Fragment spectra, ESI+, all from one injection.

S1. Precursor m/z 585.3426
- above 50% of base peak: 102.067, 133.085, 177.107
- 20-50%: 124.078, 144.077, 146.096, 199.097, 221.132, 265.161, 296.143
By mass alone: 146.096 C10H12N+. Observed at 5.5 min.

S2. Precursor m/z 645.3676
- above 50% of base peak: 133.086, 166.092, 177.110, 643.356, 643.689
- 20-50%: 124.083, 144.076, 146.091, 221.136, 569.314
By mass alone: 146.091 C5H12N3O2+. Observed at 5.6 min.

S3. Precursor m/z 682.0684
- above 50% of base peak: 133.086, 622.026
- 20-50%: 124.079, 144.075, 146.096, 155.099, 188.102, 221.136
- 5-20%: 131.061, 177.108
By mass alone: 146.096 C10H12N+, 144.075 C5H10N3O2+. Observed at 5.7 min.

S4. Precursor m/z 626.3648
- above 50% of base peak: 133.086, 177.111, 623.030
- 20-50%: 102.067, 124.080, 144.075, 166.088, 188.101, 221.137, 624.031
By mass alone: 144.075 C5H10N3O2+. Observed at 5.9 min.

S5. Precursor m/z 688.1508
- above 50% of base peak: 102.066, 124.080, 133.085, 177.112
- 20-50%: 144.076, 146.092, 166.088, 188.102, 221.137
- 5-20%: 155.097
By mass alone: 144.076 C5H10N3O2+. Observed at 6.0 min.

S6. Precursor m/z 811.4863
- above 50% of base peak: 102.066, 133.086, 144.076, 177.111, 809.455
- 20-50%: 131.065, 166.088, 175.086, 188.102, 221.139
Tentative composition C36H75O19+. Observed at 6.4 min.

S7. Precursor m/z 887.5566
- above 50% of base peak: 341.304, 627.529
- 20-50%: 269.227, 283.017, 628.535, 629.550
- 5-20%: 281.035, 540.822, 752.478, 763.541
A weak lead: PI 38:4, C47H83O13P, [M+H]+. Confidence 0.58. Observed at 10.1 min.
Fragment ions: 269.227 C20H29+ | 283.017 C15H8O4P+ | 341.304 C21H41O3+ | 629.550 C41H73O4+ | 763.541 C41H80O10P+

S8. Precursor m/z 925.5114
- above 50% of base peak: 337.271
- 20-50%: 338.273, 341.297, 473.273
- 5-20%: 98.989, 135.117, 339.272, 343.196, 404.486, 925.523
By mass alone: 135.117 C10H15+. Observed at 11.1 min.

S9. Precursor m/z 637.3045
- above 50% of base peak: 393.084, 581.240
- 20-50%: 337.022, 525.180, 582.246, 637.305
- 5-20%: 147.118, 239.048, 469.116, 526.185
Tentative composition C33H51O8P2+. Confidence 0.58. Observed at 11.7 min.
Structure candidates for C33H50O8P2 [M+H]+, most likely first: CC(C)(C)c1ccc(OP2(=O)OCC3(CO2)COP(=O)(Oc2ccc(C(C)(C)C)cc2C(C)(C)C)OC3)c(C(C)(C)C)c1 (0.47) | other (0.53)
Fragment ions: 393.084 C15H23O8P2+ | 469.116 C21H27O8P2+ | 525.180 C25H35O8P2+ | 581.240 C29H43O8P2+ loss of C4H8 | 637.305 C33H51O8P2+ precursor

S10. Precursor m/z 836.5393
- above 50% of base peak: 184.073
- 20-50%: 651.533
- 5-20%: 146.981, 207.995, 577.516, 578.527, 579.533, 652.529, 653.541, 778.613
Probably PS 40:6, C46H78NO10P, as [M+H]+. Confidence 0.75. Observed at 11.9 min.
Fragment ions: 184.073 C5H15NO4P+ | 577.516 C37H69O4+ | 579.533 C37H71O4+

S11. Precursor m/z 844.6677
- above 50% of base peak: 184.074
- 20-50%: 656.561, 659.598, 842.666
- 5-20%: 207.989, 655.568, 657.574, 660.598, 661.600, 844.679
Unknown. Observed at 12.1 min.

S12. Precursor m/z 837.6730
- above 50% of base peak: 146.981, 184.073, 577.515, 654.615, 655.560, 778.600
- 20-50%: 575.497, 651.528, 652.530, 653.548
Tentative composition C47H95N2NaO6P+. Another ion of the same compound would help confirm this. Confidence 0.59. Observed at 12.1 min.
Fragment ions: 778.600 C44H86NNaO6P+ loss of C3H9N

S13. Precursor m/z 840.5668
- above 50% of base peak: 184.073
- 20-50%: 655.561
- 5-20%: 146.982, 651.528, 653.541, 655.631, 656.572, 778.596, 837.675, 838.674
Probably PS 40:4, C46H82NO10P, as [M+H]+. Confidence 0.75. Observed at 12.5 min.
Fragment ions: 184.073 C5H15NO4P+ | 655.631 C45H83O2+ | 656.572 C39H79NO4P+

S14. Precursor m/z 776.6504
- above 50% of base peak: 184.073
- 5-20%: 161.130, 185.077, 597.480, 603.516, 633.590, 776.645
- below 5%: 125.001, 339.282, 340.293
Likely formula C44H90NO7P ([M+H]+, ion C44H91NO7P+). Confidence 0.97. Observed at 12.9 min.
Fragment ions: 184.073 C5H15NO4P+ | 597.480 C32H70O7P+ | 633.590 C38H82O4P+ | 776.645 C44H91NO7P+ precursor

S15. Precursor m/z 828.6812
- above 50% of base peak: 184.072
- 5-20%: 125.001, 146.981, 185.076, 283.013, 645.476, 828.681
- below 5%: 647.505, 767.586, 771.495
Likely formula C48H94NO7P ([M+H]+, ion C48H95NO7P+). Confidence 0.75. Observed at 13.0 min.
Fragment ions: 184.072 C5H15NO4P+ | 647.505 C36H72O7P+ | 828.681 C48H95NO7P+ precursor

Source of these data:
Source: Homo sapiens
Mass spectrometer: maXis
Method: aqueous extract, maXis
Material: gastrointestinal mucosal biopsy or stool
Project: Human dataset
Keywords: Human, Gastrointestinal tract
